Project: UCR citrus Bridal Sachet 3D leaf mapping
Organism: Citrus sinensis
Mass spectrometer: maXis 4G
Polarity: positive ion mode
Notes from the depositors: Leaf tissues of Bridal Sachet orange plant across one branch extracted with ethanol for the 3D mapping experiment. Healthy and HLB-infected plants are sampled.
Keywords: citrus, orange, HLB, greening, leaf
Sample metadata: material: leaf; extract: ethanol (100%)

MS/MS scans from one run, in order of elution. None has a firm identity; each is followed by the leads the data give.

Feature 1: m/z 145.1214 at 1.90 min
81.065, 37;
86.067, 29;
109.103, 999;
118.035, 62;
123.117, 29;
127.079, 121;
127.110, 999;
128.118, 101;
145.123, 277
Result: Composition C8H17O2+; not identified further. A better scan would help confirm this.

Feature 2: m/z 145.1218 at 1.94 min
85.099, 48;
109.072, 46;
109.100, 732 <C8H13+ loss of 2 H2O>;
121.994, 39;
122.020, 31;
123.954, 39;
127.111, 999 <C8H15O+ loss of H2O>;
128.115, 51;
140.038, 43;
145.121, 127 <C8H17O2+ (precursor)>
Result: Ion C8H17O2+, likely [M+H]+ of C8H16O2; structure open. (p = 0.85).
Chance of each structure for C8H16O2 [M+H]+: Tetrahydro-2,5-dimethyl-2H-pyranmethanol, CC1CCC(C)(CO)OC1 (13%) | not listed (87%)

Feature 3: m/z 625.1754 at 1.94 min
303.053, 350 <C8H15O12+>;
325.073, 529 <C11H17O11+>;
337.066, 278;
339.086, 448 <C19H15O6+>;
355.085, 529 <C12H19O12+>;
367.085, 426 <C13H19O12+>;
379.097, 264;
385.087, 506 <C20H17O8+>;
395.115, 350;
409.089, 730;
410.097, 255;
433.094, 322 <C17H21O13+>;
457.123, 278 <C27H21O7+>;
469.108, 403;
487.122, 600 <C24H23O11+>;
488.123, 354;
589.152, 363 <C28H29O14+ loss of 2 H2O>;
590.148, 255;
607.164, 614 <C28H31O15+ loss of H2O>;
608.164, 345;
622.031, 421;
625.174, 999 <C28H33O16+ (precursor)>
Result: Composition C28H33O16+; not identified further. (p = 0.98)

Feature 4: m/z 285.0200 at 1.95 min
92.045, 48;
94.065, 100 <C6H8N+>;
95.034, 57;
100.943, 51;
108.043, 171 <C6H6NO+>;
109.047, 77;
114.022, 105;
131.973, 51;
133.093, 100;
139.143, 94;
140.985, 80;
150.971, 77 <C3H4ClN2OS+>;
156.011, 999 <C6H6NO2S+>;
158.006, 114;
177.102, 48;
195.118, 54;
213.113, 71;
235.044, 54;
242.965, 43;
245.024, 51;
255.069, 63;
260.058, 40
Result: Tentatively Sulfaclozine, Nc1ccc(S(=O)(=O)Nc2cncc(Cl)n2)cc1 or a related isomer (C10H9ClN4O2S, [M+H]+). Class: Benzene and substituted derivatives. (p = 0.60).
Chance of each structure for C10H9ClN4O2S [M+H]+: Sulfachloropyridazine, Nc1ccc(S(=O)(=O)Nc2ccc(Cl)nn2)cc1 (30%) | Sulfaclozine, Nc1ccc(S(=O)(=O)Nc2cncc(Cl)n2)cc1 (26%) | sulfachlorpyrazine, Nc1ccc(S(=O)(=O)Nc2cnc(Cl)cn2)cc1 (4%) | not listed (40%)

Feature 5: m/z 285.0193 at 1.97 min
79.019, 31;
93.049, 32;
108.044, 341 <C6H6NO+>;
109.055, 48;
117.091, 36;
120.053, 27;
125.062, 31;
127.112, 27;
130.016, 127 <C4H5ClN3+ (piece *Nc1ccc(Cl)nn1)>;
131.091, 33;
132.050, 31;
156.010, 999 <C6H6NO2S+ (piece *S(=O)(=O)c1ccc(N)cc1)>;
157.016, 80;
163.124, 26;
190.000, 29;
192.137, 30;
209.080, 26;
217.049, 36;
243.047, 27;
267.179, 68;
268.175, 26;
285.018, 609 <C10H10ClN4O2S+ (precursor)>
Result: Likely Sulfachloropyridazine, Nc1ccc(S(=O)(=O)Nc2ccc(Cl)nn2)cc1 (C10H9ClN4O2S, [M+H]+). Class: Benzene and substituted derivatives. (p = 0.77).
Chance of each structure for C10H9ClN4O2S [M+H]+: Sulfachloropyridazine, Nc1ccc(S(=O)(=O)Nc2ccc(Cl)nn2)cc1 (77%) | Sulfaclozine, Nc1ccc(S(=O)(=O)Nc2cncc(Cl)n2)cc1 (5%) | not listed (18%)

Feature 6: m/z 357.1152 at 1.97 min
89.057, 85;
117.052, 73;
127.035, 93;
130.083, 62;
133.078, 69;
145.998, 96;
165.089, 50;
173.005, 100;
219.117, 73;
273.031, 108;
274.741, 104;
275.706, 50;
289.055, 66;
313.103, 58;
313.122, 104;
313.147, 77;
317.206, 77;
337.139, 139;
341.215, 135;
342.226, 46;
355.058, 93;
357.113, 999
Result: Composition C14H22NaO9+; not identified further. This ion alone may not settle the call.

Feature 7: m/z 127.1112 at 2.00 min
79.020, 37;
81.068, 20;
109.101, 865 <C8H13+ loss of H2O>;
111.081, 20;
127.112, 999 <C8H15O+ (precursor)>
Result: Composition C8H15O+; not identified further. A better scan would help confirm this. (p = 0.96)

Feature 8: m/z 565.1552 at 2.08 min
145.027, 126 <C9H5O2+>;
207.064, 91 <C11H11O4+>;
283.063, 100 <C9H15O10+>;
284.065, 371;
285.016, 140;
291.037, 112;
309.075, 140 <C18H13O5+>;
313.074, 749 <C10H17O11+>;
314.072, 156;
323.093, 128 <C19H15O5+>;
337.068, 163 <C19H13O6+>;
338.069, 103;
343.107, 105;
367.091, 91;
379.088, 229 <C14H19O12+>;
397.092, 392 <C21H17O8+>;
398.092, 126;
415.107, 259 <C14H23O14+>;
433.111, 999 <C21H21O10+>;
434.115, 418;
459.257, 98;
565.152, 754 <C26H29O14+ (precursor)>
Result: Tentatively O=c1cc(-c2ccc(O)cc2)oc2c(C3OC(CO)C(O)C(O)C3OC3OC(CO)C(O)C3O)c(O)cc(O)c12 or a related isomer (C26H28O14, [M+H]+). (p = 0.52).
Chance of each structure for C26H28O14 [M+H]+: Isovitexin 2''-O-arabinoside, O=c1cc(-c2ccc(O)cc2)oc2cc(O)c(C3OC(CO)C(O)C(O)C3OC3OCC(O)C(O)C3O)c(O)c12 (10%) | O=c1cc(-c2ccc(O)cc2)oc2c(C3OC(CO)C(O)C(O)C3OC3OCC(O)C(O)C3O)c(O)cc(O)c12 (6%) | O=c1cc(-c2ccc(O)cc2)oc2c(C3OC(CO)C(O)C(O)C3OC3OC(CO)C(O)C3O)c(O)cc(O)c12 (4%) | not listed (80%)
